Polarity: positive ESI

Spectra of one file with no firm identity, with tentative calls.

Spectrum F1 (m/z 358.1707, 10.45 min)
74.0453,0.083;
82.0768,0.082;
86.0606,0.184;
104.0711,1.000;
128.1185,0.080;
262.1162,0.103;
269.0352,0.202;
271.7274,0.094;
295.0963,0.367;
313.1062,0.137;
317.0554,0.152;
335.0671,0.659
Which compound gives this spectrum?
Low-mass fragments fit 128.1185 C6H14N3+, 104.0711 C4H10NO2+, 86.0606 C4H8NO+. No confident formula. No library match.

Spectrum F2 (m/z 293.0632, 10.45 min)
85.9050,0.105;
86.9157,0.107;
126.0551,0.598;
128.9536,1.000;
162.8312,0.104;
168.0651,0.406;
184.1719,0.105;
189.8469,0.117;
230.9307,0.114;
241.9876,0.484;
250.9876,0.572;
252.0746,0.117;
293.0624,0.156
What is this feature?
Likely inorganic or metal-containing ion. Estimated probability 0.65.

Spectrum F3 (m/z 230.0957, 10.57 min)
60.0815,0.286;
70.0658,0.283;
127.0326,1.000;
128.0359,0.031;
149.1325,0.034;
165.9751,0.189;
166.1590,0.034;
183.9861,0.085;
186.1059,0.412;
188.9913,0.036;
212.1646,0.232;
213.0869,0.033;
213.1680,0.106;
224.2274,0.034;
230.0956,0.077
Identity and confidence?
Best ion formula, uncertain: C9H16N3O2S+. The call may need more than this one scan. Estimated probability 0.84.
Assigned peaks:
m/z 230.0956 C9H16N3O2S+ (precursor)
m/z 186.1059 C8H16N3S+ loss of CO2
m/z 127.0326 C5H7N2S+ loss of C4H9NO2
m/z 70.0658 C4H8N+ loss of C5H8N2O2S
m/z 60.0815 C3H10N+ loss of C6H6N2O2S

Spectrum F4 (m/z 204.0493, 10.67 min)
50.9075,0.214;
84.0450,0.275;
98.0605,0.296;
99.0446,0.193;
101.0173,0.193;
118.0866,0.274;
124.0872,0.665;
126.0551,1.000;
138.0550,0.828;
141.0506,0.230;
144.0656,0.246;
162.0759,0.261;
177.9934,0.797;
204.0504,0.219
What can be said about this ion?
Low-mass fragments fit 144.0656 C6H10NO3+, 138.0550 C7H8NO2+, 126.0551 C6H8NO2+, 98.0605 C5H8NO+. No confident formula. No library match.

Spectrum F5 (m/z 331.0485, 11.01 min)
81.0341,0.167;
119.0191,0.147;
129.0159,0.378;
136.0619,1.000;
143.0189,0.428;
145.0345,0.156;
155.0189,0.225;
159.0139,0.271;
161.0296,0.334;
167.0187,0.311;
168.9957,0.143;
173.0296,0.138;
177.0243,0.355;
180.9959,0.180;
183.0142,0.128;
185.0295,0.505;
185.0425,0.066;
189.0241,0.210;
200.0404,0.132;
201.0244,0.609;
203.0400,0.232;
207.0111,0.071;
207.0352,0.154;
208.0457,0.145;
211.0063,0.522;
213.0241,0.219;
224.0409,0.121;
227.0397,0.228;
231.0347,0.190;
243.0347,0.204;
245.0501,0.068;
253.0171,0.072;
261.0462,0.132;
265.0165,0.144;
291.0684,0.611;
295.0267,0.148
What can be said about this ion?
Losses from the precursor: 2 H2O to 295.0267, C6H10O5 to 168.9957. No confident formula. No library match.

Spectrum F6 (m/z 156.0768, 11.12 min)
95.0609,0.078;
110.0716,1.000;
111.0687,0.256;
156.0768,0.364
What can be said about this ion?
Ion C6H10N3O2+, likely [M+H]+ of C6H9N3O2; structure open. Estimated probability 0.89.
Ranked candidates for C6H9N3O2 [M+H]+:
histidine, NC(Cc1c[nH]cn1)C(=O)O: 0.38
Cc1ncc(N)n1CC(=O)O (in silico): 0.05
3-Imidazolyl-alanine, NC(Cc1ncc[nH]1)C(=O)O: 0.05
none of these: 0.52
Assigned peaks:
m/z 156.0768 C6H10N3O2+ (precursor)
m/z 110.0716 C5H8N3+ loss of CH2O2
m/z 95.0609 C5H7N2+ loss of CH3NO2

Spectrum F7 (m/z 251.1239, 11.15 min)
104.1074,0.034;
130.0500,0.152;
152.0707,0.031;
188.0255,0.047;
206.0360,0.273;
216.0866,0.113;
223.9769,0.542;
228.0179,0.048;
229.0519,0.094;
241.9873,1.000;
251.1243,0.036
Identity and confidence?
Losses from the precursor: H2O + NH3 to 216.0866. Low-mass fragments fit 130.0500 C5H8NO3+. No confident formula. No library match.

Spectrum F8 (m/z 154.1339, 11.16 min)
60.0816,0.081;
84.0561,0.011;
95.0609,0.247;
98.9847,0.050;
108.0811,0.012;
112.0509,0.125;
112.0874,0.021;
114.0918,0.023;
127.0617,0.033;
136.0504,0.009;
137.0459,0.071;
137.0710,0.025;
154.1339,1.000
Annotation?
Ion C8H16N3+, likely [M+H]+ of C8H15N3; structure open. Estimated probability 0.79.
Assigned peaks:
m/z 154.1339 C8H16N3+ (precursor)
m/z 112.0874 C5H10N3+ loss of C3H6
m/z 108.0811 C7H10N+ loss of CH6N2
m/z 95.0609 C5H7N2+ loss of C3H9N
m/z 84.0561 C3H6N3+ loss of C5H10
m/z 60.0816 C3H10N+ loss of C5H6N2

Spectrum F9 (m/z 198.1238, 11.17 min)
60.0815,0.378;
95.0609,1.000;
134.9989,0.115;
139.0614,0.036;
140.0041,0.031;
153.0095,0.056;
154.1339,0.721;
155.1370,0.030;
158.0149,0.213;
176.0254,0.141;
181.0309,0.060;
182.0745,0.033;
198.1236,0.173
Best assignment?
Best ion formula, uncertain: C9H16N3O2+. The call may need more than this one scan. Estimated probability 0.84.
Ranked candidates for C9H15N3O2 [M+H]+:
Hercynine, C[N+](C)(C)C(Cc1cnc[nH]1)C(=O)[O-]: 0.53
none of these: 0.47
Assigned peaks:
m/z 198.1236 C9H16N3O2+ (precursor)
m/z 154.1339 C8H16N3+ loss of CO2
m/z 95.0609 C5H7N2+ loss of C4H9NO2
m/z 60.0815 C3H10N+ loss of C6H6N2O2

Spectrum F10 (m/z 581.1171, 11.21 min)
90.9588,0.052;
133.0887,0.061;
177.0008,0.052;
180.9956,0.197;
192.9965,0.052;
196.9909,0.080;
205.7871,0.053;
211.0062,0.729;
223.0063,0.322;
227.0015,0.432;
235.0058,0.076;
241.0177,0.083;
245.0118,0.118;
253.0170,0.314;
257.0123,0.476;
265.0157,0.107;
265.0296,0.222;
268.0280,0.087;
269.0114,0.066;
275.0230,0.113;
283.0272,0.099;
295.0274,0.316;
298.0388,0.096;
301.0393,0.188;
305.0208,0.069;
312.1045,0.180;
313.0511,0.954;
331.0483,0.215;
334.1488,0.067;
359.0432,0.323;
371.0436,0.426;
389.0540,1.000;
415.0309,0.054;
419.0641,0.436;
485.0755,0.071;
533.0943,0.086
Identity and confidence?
Losses from the precursor: C6H10O5 to 419.0641, C12H20O10 to 257.0123. No confident formula. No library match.

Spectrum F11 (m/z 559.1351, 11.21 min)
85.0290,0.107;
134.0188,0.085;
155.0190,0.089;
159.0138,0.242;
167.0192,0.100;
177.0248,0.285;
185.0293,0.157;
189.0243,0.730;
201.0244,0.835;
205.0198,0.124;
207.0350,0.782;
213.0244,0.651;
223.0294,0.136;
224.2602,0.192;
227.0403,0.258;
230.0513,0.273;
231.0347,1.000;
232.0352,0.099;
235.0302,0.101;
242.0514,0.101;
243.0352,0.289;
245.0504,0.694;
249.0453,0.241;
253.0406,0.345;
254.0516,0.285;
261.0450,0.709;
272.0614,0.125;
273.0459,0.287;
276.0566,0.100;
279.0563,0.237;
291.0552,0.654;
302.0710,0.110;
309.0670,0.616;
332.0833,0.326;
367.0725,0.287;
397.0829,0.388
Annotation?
Losses from the precursor: C6H10O5 to 397.0829, C12H20O10 to 235.0302. Formula candidates: C24H28N2NaO10S+, score 0.08. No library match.

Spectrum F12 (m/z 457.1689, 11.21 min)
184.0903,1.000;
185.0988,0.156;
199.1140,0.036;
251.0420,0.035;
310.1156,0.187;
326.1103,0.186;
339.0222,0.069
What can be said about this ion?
No confident formula. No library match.

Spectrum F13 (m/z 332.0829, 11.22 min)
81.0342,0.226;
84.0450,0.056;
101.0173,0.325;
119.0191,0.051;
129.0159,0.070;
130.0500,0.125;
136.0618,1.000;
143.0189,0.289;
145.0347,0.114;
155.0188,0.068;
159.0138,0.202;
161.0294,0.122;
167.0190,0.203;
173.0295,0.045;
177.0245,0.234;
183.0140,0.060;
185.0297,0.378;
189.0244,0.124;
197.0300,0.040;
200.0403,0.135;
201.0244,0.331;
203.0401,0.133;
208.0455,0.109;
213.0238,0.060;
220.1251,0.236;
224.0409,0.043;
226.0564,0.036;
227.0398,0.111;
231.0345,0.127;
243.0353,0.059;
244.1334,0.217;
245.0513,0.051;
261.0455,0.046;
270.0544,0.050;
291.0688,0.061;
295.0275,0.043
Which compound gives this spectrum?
Losses from the precursor: C5H7NO3 to 203.0401, C5H8O4 to 200.0403. Low-mass fragments fit 136.0618 C5H6N5+, 130.0500 C5H8NO3+. No confident formula. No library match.

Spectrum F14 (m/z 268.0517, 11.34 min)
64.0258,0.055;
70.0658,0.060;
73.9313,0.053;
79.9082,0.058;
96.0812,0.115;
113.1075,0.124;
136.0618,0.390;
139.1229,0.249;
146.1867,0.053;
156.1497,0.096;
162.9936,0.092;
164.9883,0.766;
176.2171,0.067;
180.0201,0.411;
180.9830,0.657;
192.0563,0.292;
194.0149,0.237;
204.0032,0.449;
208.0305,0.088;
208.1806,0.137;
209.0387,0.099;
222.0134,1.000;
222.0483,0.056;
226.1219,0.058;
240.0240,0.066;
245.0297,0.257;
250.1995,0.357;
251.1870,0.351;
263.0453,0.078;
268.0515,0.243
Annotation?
Ion formula C9H15KN3O2S+; adduct and structure open. Another ion of the same compound would help confirm this.

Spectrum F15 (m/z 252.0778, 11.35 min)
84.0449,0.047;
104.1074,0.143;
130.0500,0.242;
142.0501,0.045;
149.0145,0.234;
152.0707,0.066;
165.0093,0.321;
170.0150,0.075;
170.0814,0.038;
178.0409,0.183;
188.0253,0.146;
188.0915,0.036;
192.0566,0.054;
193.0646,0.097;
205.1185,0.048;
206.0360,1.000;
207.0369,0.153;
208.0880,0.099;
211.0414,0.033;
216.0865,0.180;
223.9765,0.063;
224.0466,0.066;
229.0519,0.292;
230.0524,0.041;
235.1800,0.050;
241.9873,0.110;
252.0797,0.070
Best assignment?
Likely Ergothioneine, C[N+](C)(C)C(Cc1cnc([S-])[nH]1)C(=O)O (C9H15N3O2S, [M+Na]+). Likely class: Carboxylic acids and derivatives. Another ion of the same compound would help confirm this. Estimated probability 0.71.
Assigned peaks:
m/z 252.0797 C9H15N3NaO2S+ (precursor)
m/z 224.0466 C7H11N3NaO2S+ loss of C2H4
m/z 208.0880 C8H15N3NaS+ loss of CO2
m/z 206.0360 C7H9N3NaOS+ loss of C2H6O
m/z 192.0566 C7H11N3NaS+ loss of C2H4O2
m/z 178.0409 C6H9N3NaS+ loss of C3H6O2
m/z 165.0093 C5H6N2NaOS+ loss of C4H9NO
m/z 152.0707 C8H10NO2+ loss of CH5N2NaS
m/z 149.0145 C5H6N2NaS+ loss of C4H9NO2
m/z 130.0500 C6H7N2Na+•
m/z 104.1074 C5H14NO+ choline
m/z 84.0449 C4H6NO+ loss of C5H9N2NaOS

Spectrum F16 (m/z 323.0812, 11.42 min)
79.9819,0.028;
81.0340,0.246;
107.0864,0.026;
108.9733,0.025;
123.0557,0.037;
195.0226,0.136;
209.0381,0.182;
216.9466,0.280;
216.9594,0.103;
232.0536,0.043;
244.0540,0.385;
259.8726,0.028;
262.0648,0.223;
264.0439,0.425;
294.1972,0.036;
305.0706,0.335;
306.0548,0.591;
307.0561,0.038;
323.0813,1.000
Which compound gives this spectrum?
Best ion formula, uncertain: C13H15N4O4S+. Estimated probability 0.76.
Assigned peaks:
m/z 323.0813 C13H15N4O4S+ (precursor)
m/z 306.0548 C13H12N3O4S+ loss of NH3
m/z 305.0706 C13H13N4O3S+ loss of H2O
m/z 264.0439 C11H10N3O3S+ loss of C2H5NO
m/z 262.0648 C12H12N3O2S+ loss of CH3NO2
m/z 244.0540 C12H10N3OS+ loss of CH5NO3
m/z 232.0536 C11H10N3OS+ loss of C2H5NO3
m/z 209.0381 C9H9N2O2S+ loss of C4H6N2O2
m/z 195.0226 C8H7N2O2S+ loss of C5H8N2O2
m/z 123.0557 C6H7N2O+
m/z 107.0864 C8H11+
m/z 81.0340 C5H5O+
